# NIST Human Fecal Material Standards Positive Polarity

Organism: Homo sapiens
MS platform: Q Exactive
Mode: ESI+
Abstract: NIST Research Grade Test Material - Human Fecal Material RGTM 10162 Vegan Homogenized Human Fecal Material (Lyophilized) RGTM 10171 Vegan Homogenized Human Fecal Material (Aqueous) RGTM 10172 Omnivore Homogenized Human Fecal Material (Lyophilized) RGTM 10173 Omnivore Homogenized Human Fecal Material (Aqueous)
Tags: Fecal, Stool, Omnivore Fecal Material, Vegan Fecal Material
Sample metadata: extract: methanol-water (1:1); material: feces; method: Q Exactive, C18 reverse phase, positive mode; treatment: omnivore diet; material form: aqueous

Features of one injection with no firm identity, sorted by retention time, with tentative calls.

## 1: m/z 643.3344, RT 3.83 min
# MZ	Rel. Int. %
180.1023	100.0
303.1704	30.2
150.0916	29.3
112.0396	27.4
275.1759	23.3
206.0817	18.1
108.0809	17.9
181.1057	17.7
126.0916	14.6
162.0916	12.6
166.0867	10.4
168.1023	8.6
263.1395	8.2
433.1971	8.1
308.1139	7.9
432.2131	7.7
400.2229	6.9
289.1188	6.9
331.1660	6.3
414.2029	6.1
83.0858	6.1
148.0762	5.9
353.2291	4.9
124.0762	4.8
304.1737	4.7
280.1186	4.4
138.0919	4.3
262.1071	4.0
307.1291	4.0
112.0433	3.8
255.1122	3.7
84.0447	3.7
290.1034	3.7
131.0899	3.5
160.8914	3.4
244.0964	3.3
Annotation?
Tentative formulas, best first: C33H47N4O9+, score 0.11. Low-mass fragments fit 150.0916 C9H12NO+, 126.0916 C7H12NO+, 112.0396 C5H6NO2+, 108.0809 C7H10N+, 83.0858 C6H11+.

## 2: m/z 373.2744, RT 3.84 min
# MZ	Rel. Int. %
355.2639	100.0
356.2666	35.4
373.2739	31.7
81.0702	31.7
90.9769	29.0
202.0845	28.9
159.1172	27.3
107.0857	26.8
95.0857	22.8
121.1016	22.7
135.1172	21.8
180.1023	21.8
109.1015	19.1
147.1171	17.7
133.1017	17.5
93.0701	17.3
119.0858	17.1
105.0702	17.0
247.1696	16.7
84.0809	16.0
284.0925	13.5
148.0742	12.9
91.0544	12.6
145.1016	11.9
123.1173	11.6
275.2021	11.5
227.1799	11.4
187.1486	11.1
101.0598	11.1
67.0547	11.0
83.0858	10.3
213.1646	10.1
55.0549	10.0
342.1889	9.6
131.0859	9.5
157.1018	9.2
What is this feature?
Losses from the precursor: H2O to 355.2639. Low-mass fragments fit 159.1172 C12H15+, 157.1018 C12H13+, 147.1171 C11H15+, 145.1016 C11H13+, 135.1172 C10H15+, 133.1017 C10H13+, 131.0859 C10H11+, 123.1173 C9H15+, 121.1016 C9H13+, 119.0858 C9H11+, 109.1015 C8H13+, 107.0857 C8H11+, 105.0702 C8H9+, 101.0598 C5H9O2+, 95.0857 C7H11+, 93.0701 C7H9+, 91.0544 C7H7+, 84.0809 C5H10N+, 83.0858 C6H11+, 81.0702 C6H9+, 67.0547 C5H7+, 55.0549 C4H7+. Commonly read as 84.0809 (lysine or pipecolate immonium), though other structures fit.

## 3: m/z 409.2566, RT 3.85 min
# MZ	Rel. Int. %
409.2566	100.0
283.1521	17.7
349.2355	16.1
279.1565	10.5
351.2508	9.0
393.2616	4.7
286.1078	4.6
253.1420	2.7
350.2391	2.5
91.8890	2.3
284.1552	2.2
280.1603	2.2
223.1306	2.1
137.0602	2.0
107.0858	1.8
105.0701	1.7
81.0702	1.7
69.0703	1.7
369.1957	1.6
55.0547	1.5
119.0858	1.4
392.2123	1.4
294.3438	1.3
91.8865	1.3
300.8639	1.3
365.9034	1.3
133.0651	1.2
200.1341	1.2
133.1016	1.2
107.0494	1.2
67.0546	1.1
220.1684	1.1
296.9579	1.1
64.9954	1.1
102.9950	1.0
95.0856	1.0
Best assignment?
Best ion formula, uncertain: C21H38NaO6+.
Peak formulas, by exact mass: 409.2566 = precursor; 351.2508 = C19H36NaO4+ loss of C2H2O2; 349.2355 = C19H34NaO4+ loss of C2H4O2; 283.1521 = C13H24NaO5+; 279.1565 = C14H24NaO4+; 253.1420 = C12H22NaO4+; 223.1306 = C11H20NaO3+; 137.0602 = C8H9O2+; 133.1016 = C10H13+; 133.0651 = C9H9O+; 119.0858 = C9H11+; 107.0858 = C8H11+; 107.0494 = C7H7O+; 105.0701 = C8H9+; 95.0856 = C7H11+; 81.0702 = C6H9+; 69.0703 = C5H9+; 67.0546 = C5H7+; 55.0547 = C4H7+
